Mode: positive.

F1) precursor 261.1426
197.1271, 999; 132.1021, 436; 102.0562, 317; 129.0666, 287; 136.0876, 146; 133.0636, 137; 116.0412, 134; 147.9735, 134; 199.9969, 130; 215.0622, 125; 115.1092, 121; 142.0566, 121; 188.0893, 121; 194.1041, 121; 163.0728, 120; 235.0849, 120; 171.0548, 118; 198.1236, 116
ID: Neutral losses: CH2O2 + H2O to 197.1271. Tentative composition C11H21N2O5+. This scan alone may not settle the call. tR 44 s.

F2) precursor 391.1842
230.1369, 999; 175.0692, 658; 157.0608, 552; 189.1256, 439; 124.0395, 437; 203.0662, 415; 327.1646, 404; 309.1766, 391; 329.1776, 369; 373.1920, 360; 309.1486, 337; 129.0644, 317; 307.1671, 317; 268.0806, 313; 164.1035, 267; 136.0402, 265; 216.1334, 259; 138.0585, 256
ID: Fragments with one fitting formula: 124.0395 C6H6NO2+. tR 60 s.

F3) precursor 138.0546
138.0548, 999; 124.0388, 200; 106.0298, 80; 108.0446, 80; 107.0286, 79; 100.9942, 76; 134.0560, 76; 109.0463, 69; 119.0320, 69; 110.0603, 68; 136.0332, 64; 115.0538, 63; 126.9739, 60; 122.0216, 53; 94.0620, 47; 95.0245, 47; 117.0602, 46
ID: Neutral losses: CO to 110.0603, CH2O to 108.0446. Assigned ions: 124.0388 C6H6NO2+, 110.0603 C6H8NO+, 108.0446 C6H6NO+. Composition C7H8NO2+; not identified further. tR 64 s.

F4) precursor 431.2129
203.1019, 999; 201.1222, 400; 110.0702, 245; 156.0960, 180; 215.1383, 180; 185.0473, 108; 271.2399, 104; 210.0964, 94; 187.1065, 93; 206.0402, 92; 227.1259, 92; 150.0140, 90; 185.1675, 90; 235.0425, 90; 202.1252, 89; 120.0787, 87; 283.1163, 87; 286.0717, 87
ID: Peaks explained: 215.1383 C10H19N2O3+, 210.0964 C7H16NO6+, 203.1019 C8H15N2O4+, 201.1222 C9H17N2O3+, 187.1065 C8H15N2O3+, 110.0702 C5H8N3+. Ion C18H31N4O8+, likely [M+H]+ of C18H30N4O8; structure open. tR 75 s.

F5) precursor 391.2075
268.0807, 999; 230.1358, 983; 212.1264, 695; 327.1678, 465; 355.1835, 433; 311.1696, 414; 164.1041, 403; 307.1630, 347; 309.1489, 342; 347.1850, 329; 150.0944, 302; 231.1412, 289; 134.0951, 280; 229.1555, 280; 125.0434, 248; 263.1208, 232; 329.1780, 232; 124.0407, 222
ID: Neutral losses: C6H10O5 to 229.1555. Tentative composition C17H31N2O8+. This scan alone may not settle the call. tR 90 s.

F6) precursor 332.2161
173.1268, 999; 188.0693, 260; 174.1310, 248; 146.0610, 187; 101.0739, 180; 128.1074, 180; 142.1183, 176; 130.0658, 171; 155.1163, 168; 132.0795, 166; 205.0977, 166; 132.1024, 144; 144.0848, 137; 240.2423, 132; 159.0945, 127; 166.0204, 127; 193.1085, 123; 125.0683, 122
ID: Tentative composition C15H30N3O5+. This spectrum alone may not be enough to confirm it. tR 139 s.

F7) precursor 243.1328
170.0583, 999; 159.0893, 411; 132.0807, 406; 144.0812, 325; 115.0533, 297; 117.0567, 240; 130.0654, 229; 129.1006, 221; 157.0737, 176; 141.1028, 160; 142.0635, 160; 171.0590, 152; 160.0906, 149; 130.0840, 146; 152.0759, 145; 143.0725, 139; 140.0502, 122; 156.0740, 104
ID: Unknown. tR 156 s.

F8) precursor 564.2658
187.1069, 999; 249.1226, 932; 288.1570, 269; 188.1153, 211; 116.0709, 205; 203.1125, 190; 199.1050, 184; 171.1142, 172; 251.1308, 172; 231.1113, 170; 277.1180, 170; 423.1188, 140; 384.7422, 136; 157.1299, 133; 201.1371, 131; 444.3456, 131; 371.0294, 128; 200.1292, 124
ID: Ion C26H38N5O9+, likely [M+H]+ of C26H37N5O9; structure open. This scan alone may not settle the call. tR 166 s.
Ranked candidates for C26H37N5O9 [M+H]+: CC(NC(=O)C1CCCN1C(=O)C(NC(=O)C(Cc1ccccc1)NC(=O)C(N)CCC(=O)O)C(C)O)C(=O)O (in silico), p=0.11 | not listed, p=0.89

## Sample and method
Organism: Homo sapiens
MS platform: maXis
Preparation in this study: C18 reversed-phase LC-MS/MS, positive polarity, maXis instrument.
Method: C18 LC-MS/MS, positive mode, maXis
Clinical group: inflammatory bowel disease
Material: stool
Dataset: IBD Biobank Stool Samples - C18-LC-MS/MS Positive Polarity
Keywords: Human, IBD, Stool
